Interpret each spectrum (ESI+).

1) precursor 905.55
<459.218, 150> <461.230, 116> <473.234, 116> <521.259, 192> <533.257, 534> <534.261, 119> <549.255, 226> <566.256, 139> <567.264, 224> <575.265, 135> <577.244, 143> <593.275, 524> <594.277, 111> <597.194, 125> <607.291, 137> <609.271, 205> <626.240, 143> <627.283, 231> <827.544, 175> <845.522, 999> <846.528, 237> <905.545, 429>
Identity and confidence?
Formula: undetermined. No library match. It comes off at 10.1 min.

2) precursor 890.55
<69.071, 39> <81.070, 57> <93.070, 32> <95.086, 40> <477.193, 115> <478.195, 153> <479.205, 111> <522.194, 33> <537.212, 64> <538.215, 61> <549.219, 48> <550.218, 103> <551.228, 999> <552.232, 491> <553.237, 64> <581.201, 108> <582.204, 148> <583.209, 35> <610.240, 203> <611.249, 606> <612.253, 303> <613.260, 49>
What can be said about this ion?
Tentative composition C54H73N4O7+. What was isolated is the M+1 isotope of that ion. It comes off at 10.1 min.

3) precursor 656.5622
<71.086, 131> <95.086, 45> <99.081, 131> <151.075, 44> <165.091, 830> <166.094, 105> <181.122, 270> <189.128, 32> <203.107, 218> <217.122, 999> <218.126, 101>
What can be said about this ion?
By mass alone: 99.081 C6H11O+, 71.086 C5H11+. Formula: undetermined. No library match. It comes off at 10.1 min.

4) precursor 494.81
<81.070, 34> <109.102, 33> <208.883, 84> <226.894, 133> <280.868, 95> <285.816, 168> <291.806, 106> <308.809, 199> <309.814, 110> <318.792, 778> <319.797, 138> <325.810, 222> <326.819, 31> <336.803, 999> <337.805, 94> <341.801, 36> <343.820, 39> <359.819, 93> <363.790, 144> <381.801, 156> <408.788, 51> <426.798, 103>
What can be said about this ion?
Likely inorganic or metal-containing ion. It comes off at 10.1 min.

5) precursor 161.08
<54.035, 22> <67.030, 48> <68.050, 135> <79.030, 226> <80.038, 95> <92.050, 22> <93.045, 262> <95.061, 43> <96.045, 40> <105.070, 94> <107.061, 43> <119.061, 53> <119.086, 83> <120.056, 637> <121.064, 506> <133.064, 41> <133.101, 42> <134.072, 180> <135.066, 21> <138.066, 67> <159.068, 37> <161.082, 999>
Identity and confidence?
By mass alone: 107.061 C6H7N2+, 96.045 C5H6NO+, 95.061 C5H7N2+, 93.045 C5H5N2+, 79.030 C4H3N2+, 67.030 C3H3N2+. Formula: undetermined. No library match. It comes off at 10.1 min.

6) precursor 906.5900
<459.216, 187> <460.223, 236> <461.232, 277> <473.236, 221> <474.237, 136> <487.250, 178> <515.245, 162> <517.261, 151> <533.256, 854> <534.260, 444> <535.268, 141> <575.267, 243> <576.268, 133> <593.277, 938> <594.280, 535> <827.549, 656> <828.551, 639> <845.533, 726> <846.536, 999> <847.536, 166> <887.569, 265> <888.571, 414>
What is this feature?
Formula: undetermined. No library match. It comes off at 10.1 min.

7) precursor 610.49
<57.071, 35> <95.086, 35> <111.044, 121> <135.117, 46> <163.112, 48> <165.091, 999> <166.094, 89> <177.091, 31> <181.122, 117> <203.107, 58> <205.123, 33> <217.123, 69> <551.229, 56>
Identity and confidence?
By mass alone: 111.044 C6H7O2+. Formula: undetermined. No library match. It comes off at 10.2 min.

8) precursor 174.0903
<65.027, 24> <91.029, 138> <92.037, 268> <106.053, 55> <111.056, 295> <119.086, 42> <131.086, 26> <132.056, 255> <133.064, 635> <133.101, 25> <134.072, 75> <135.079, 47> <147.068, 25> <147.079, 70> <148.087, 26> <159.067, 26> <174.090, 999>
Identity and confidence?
By mass alone: 132.056 C7H6N3+, 119.086 C9H11+. Formula: undetermined. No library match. It comes off at 10.2 min.

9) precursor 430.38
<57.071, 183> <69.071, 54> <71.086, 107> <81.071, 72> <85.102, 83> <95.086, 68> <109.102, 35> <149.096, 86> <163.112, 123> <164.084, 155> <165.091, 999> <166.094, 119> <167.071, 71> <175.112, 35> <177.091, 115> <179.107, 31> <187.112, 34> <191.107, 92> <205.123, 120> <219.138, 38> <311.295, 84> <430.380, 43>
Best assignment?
By mass alone: 167.071 C9H11O3+, 163.112 C11H15O+, 149.096 C10H13O+, 95.086 C7H11+, 85.102 C6H13+, 81.071 C6H9+, 71.086 C5H11+. Formula: undetermined. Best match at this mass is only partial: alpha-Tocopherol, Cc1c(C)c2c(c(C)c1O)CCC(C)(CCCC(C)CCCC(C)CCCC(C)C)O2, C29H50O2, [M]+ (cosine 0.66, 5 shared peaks). It comes off at 10.2 min.

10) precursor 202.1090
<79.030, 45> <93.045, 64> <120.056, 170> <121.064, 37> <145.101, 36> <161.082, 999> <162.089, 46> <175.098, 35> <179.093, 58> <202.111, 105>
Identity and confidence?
By mass alone: 161.082 C8H9N4+, 120.056 C6H6N3+, 93.045 C5H5N2+. Formula: undetermined. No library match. It comes off at 10.2 min.

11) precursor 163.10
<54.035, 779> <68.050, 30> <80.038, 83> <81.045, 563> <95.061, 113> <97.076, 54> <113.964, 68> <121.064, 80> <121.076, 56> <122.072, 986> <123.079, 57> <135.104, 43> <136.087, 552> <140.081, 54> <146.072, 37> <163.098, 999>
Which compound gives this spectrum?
By mass alone: 122.072 C6H8N3+, 95.061 C5H7N2+, 81.045 C4H5N2+. Formula: undetermined. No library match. It comes off at 10.2 min.

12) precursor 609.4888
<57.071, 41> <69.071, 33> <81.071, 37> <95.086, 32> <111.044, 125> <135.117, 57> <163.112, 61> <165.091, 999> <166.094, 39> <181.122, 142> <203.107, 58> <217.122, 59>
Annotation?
By mass alone: 163.112 C11H15O+, 111.044 C6H7O2+. Formula: undetermined. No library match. It comes off at 10.2 min.

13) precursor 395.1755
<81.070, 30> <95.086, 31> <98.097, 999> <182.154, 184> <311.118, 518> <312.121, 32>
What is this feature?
By mass alone: 98.097 C6H12N+. Formula: undetermined. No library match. It comes off at 10.2 min.

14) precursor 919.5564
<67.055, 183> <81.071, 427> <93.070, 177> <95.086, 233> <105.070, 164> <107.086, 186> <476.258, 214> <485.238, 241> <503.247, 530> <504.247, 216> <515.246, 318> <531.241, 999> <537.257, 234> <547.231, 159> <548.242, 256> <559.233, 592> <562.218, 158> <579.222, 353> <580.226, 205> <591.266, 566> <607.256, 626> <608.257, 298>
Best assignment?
By mass alone: 107.086 C8H11+, 105.070 C8H9+, 95.086 C7H11+, 93.070 C7H9+, 81.071 C6H9+, 67.055 C5H7+. Formula: undetermined. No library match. It comes off at 10.2 min.

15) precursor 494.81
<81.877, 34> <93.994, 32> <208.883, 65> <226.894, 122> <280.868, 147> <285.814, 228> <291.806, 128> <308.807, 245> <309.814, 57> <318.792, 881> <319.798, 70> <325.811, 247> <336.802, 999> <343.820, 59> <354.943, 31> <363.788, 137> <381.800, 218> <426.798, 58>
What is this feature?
Likely inorganic or metal-containing ion. It comes off at 10.2 min.

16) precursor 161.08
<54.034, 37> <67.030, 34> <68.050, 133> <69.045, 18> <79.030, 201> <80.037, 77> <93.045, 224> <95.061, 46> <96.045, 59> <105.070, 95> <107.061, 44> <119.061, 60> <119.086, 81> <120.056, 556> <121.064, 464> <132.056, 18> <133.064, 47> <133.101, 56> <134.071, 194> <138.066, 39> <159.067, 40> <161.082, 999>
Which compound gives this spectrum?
By mass alone: 107.061 C6H7N2+, 96.045 C5H6NO+, 95.061 C5H7N2+, 93.045 C5H5N2+, 79.030 C4H3N2+, 68.050 C4H6N+, 67.030 C3H3N2+. Formula: undetermined. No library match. It comes off at 10.2 min.

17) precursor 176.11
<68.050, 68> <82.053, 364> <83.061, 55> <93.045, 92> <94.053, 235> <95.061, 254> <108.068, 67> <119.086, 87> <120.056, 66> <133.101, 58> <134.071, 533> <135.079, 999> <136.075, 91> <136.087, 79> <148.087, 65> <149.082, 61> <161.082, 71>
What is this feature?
Formula: undetermined. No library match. It comes off at 10.2 min.

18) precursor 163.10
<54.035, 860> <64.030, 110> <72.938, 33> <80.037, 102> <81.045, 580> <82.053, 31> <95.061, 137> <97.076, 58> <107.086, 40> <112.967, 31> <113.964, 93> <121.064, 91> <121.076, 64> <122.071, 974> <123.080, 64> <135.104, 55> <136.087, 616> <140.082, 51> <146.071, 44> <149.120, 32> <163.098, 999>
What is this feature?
By mass alone: 95.061 C5H7N2+, 81.045 C4H5N2+. Formula: undetermined. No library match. It comes off at 10.2 min.

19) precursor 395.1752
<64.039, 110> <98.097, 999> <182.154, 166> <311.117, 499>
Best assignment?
By mass alone: 98.097 C6H12N+. Formula: undetermined. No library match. It comes off at 10.2 min.

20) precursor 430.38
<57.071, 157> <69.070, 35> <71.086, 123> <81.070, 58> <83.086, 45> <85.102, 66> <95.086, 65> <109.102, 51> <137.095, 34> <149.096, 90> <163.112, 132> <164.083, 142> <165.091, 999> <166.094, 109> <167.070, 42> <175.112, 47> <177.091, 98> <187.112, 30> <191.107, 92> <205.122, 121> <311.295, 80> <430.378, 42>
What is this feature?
By mass alone: 163.112 C11H15O+, 149.096 C10H13O+, 109.102 C8H13+, 95.086 C7H11+, 85.102 C6H13+, 81.070 C6H9+, 71.086 C5H11+. Formula: undetermined. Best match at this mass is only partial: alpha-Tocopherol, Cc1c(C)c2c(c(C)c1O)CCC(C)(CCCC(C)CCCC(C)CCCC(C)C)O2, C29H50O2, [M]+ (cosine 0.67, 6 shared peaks). It comes off at 10.2 min.

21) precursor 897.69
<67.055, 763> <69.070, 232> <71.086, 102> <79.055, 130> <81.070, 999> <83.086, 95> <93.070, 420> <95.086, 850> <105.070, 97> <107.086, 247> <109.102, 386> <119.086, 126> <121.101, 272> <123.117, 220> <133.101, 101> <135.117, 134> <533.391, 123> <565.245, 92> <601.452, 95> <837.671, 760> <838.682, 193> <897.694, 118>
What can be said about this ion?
By mass alone: 123.117 C9H15+, 119.086 C9H11+, 109.102 C8H13+, 107.086 C8H11+, 105.070 C8H9+, 95.086 C7H11+, 93.070 C7H9+, 83.086 C6H11+, 81.070 C6H9+, 79.055 C6H7+, 71.086 C5H11+, 69.070 C5H9+, 67.055 C5H7+. Formula: undetermined. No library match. It comes off at 10.2 min.

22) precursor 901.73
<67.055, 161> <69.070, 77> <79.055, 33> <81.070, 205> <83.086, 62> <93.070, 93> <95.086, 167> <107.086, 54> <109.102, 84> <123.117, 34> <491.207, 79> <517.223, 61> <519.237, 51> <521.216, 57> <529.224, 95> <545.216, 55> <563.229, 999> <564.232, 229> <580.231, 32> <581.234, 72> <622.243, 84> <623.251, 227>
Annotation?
By mass alone: 109.102 C8H13+, 107.086 C8H11+, 95.086 C7H11+, 93.070 C7H9+, 83.086 C6H11+, 81.070 C6H9+, 69.070 C5H9+, 67.055 C5H7+. Formula: undetermined. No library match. It comes off at 10.2 min.

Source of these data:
Sample origin: Euphorbiaceae
Acquired on: Q-Exactive Plus
Preparation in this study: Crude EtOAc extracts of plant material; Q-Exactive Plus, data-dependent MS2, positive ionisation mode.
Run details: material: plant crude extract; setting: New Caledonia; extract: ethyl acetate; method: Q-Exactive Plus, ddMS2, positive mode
Data set: New Caledonian Euphorbiaceae part1
